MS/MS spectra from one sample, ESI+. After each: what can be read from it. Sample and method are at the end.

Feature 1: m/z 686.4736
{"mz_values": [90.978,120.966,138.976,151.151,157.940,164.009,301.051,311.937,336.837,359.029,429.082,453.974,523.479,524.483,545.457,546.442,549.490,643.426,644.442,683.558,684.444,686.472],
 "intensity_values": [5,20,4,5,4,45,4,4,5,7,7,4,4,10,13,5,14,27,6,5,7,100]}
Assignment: Likely formula C35H70NO8P ([M+Na]+, ion C35H70NNaO8P+). Likely class: Glycerophospholipids. Observed at 582 s.
Peak assignments: 164.009 C2H8NNaO4P+ | 686.472 precursor

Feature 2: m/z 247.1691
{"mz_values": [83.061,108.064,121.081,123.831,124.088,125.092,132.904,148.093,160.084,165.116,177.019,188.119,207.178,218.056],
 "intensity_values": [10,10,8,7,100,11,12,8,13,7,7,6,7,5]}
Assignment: Tentative composition C16H23O2+. Observed at 591 s.

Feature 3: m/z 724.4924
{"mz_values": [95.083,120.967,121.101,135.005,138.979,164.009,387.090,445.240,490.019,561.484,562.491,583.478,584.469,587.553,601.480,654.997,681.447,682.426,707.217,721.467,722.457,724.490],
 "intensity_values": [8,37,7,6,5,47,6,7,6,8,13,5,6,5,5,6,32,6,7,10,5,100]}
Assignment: Tentative composition C38H72NNaO8P+. Observed at 587 s.
Peak assignments: 121.101 C9H13+ | 135.005 C5H4NaO3+ | 138.979 C2H4O5P+ | 164.009 C2H8NNaO4P+ | 584.469 C37H62NO4+ (loss of CH10NaO4P) | 601.480 C36H66NaO5+ (loss of C2H6NO3P) | 681.447 C36H67NaO8P+ (loss of C2H5N) | 724.490 precursor

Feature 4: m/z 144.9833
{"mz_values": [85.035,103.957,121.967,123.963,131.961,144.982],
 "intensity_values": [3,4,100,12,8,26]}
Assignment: Likely inorganic or metal-containing ion. Observed at 578 s.

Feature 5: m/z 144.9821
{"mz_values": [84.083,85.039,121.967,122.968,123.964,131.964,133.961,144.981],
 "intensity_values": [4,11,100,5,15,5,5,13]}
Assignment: Likely inorganic or metal-containing ion. Observed at 546 s.

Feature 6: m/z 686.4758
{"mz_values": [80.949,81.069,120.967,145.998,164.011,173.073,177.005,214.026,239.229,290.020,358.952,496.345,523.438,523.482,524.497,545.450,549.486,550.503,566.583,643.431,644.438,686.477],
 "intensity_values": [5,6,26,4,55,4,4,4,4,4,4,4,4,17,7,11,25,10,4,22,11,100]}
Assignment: Likely the lipid PE 30:0 (C35H70NO8P, [M+Na]+). This scan alone may not settle the call. Observed at 584 s.
Peak assignments: 81.069 C6H9+ | 145.998 C2H6NNaO3P+ | 549.486 C33H66NaO4+ (loss of C2H4NO4P) | 643.431 C33H65NaO8P+ (loss of C2H5N) | 686.477 precursor

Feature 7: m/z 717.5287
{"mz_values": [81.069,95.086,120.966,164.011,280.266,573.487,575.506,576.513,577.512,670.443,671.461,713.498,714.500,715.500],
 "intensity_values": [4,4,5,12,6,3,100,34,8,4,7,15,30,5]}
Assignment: Likely the lipid PE 34:2 (C39H74NO8P, [M+H]+). What was isolated is the M+1 isotope of that ion. Observed at 598 s.

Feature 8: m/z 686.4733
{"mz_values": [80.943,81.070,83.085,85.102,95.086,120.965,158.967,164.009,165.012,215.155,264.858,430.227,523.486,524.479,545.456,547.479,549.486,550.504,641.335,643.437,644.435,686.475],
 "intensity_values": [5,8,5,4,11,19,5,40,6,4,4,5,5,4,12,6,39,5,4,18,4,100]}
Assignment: Likely the lipid PE 30:0 (C35H70NO8P, [M+Na]+). Observed at 586 s.
Peak assignments: 81.070 C6H9+ | 83.085 C6H11+ | 95.086 C7H11+ | 164.009 C2H8NNaO4P+ | 545.456 C33H62NaO4+ (loss of C2H8NO4P) | 549.486 C33H66NaO4+ (loss of C2H4NO4P)

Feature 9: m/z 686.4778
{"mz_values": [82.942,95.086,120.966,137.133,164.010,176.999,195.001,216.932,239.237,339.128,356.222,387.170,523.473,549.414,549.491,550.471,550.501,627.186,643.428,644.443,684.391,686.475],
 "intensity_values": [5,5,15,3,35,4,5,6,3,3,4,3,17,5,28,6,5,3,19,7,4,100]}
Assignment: Likely formula C35H70NO8P ([M+Na]+, ion C35H70NNaO8P+). Likely class: Glycerophospholipids. Observed at 585 s.
Peak assignments: 95.086 C7H11+ | 137.133 C10H17+ | 239.237 C16H31O+ | 356.222 C22H30NO3+ | 643.428 C33H65NaO8P+ (loss of C2H5N) | 686.475 precursor

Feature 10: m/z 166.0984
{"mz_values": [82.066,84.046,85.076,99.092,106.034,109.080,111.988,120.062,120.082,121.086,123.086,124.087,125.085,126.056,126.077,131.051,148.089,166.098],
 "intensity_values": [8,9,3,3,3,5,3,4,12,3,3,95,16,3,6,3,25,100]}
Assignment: Likely formula C8H11N3O ([M+H]+, ion C8H12N3O+). This scan alone may not settle the call. Observed at 585 s.
Peak assignments: 82.066 C5H8N+ (loss of C3H4N2O) | 124.087 C6H10N3+ (loss of C2H2O) | 166.098 precursor
Structure candidates for C8H11N3O [M+H]+, most likely first: N-(2,5-dimethylpyrimidin-4-yl)acetamide, CC(=O)Nc1nc(C)ncc1C (in silico): 8% | CC(=O)Nc1cnc(C)nc1C (in silico): 4% | CC(=O)Nc1nc(C)cnc1C (in silico): 3% | not listed: 85%

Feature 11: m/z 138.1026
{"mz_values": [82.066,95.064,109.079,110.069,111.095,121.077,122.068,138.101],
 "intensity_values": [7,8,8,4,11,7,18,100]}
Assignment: Likely formula C7H11N3 ([M+H]+, ion C7H12N3+). Observed at 565 s.

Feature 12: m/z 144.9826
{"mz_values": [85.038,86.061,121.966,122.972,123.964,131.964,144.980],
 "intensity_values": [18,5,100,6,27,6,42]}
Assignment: Likely inorganic or metal-containing ion. Observed at 547 s.

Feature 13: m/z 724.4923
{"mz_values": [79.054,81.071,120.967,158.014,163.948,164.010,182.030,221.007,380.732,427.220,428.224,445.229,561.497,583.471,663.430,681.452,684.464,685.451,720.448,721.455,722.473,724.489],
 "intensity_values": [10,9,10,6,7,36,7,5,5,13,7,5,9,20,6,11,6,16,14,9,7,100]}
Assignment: Tentative composition C38H72NNaO8P+. Observed at 550 s.

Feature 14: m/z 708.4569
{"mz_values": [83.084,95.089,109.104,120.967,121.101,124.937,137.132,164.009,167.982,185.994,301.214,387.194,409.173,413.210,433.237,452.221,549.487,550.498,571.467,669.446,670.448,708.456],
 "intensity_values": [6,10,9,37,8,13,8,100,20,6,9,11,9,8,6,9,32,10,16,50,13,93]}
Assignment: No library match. Formula: undetermined. Small ions: 137.132 C10H17+, 121.101 C9H13+. Observed at 595 s.

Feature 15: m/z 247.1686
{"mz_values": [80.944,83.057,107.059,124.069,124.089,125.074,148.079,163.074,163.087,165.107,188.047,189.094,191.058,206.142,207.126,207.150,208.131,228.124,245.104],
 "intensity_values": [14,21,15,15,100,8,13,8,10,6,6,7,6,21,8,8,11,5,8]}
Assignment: Tentative composition C12H19N6+. This scan alone may not settle the call. Some main peaks are unassigned, so the spectrum may be mixed. Observed at 592 s.

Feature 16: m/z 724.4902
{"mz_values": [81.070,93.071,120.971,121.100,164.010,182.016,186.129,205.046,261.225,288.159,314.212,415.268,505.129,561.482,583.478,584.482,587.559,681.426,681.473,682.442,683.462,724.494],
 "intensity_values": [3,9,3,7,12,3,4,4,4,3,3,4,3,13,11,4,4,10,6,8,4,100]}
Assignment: Likely formula C38H72NO8P ([M+Na]+, ion C38H72NNaO8P+). Likely class: Glycerophospholipids. Observed at 586 s.
Peak assignments: 81.070 C6H9+ | 93.071 C7H9+ | 121.100 C9H13+ | 288.159 C17H22NO3+ | 314.212 C20H28NO2+ | 682.442 C35H66NNaO8P+ (loss of C3H6) | 724.494 precursor

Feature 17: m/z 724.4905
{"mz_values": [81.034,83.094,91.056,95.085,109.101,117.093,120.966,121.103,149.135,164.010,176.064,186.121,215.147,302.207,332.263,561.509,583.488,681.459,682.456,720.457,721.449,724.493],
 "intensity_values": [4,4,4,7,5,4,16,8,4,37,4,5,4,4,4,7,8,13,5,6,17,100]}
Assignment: Tentative composition C38H72NNaO8P+. Observed at 553 s.

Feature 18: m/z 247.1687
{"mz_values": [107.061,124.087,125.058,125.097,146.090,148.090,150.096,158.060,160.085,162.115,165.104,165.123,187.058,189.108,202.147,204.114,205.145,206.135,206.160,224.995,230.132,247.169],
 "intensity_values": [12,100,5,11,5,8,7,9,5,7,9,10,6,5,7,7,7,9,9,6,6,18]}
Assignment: Composition C12H19N6+; not identified further. This scan alone may not settle the call. Observed at 593 s.
Peak assignments: 107.061 C6H7N2+ (loss of C6H12N4) | 124.087 C6H10N3+ (loss of C6H9N3) | 205.145 C11H17N4+ (loss of CH2N2) | 247.169 precursor

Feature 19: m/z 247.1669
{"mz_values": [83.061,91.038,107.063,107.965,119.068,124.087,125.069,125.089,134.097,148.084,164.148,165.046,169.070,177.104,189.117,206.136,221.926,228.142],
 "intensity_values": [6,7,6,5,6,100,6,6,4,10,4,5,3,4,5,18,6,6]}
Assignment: Tentative composition C12H19N6+. This scan alone may not settle the call. Observed at 559 s.
Peak assignments: 83.061 C4H7N2+ (loss of C8H12N4) | 124.087 C6H10N3+ (loss of C6H9N3) | 134.097 C9H12N+ (loss of C3H7N5)

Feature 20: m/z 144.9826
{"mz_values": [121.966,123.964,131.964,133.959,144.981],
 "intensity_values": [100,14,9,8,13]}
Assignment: Likely inorganic or metal-containing ion. Observed at 578 s.

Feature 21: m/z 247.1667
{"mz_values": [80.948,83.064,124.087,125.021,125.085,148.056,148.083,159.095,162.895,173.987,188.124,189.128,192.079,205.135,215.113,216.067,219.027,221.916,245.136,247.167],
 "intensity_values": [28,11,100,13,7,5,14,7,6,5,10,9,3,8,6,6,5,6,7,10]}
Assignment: Tentative composition C12H19N6+. Observed at 558 s.
Peak assignments: 124.087 C6H10N3+ (loss of C6H9N3) | 247.167 precursor

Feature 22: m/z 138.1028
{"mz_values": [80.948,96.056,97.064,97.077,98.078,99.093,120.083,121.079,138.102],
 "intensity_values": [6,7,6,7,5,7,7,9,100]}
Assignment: Composition C7H12N3+; not identified further. Observed at 566 s.
Peak assignments: 96.056 C4H6N3+ (loss of C3H6) | 97.077 C5H9N2+ (loss of C2H3N) | 99.093 C5H11N2+ (loss of C2HN) | 138.102 precursor

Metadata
Sample origin: Escherichia coli
MS platform: maXis 4G
Study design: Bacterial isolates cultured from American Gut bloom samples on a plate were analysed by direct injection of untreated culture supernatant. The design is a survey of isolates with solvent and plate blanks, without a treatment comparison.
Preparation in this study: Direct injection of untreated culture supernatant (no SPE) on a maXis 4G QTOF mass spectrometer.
Extract: untreated, no SPE
Setting: American Gut bloom isolates
Material: culture supernatant
Method: direct injection, maXis 4G
Study: AMG Bloom Attack untreated supernatant
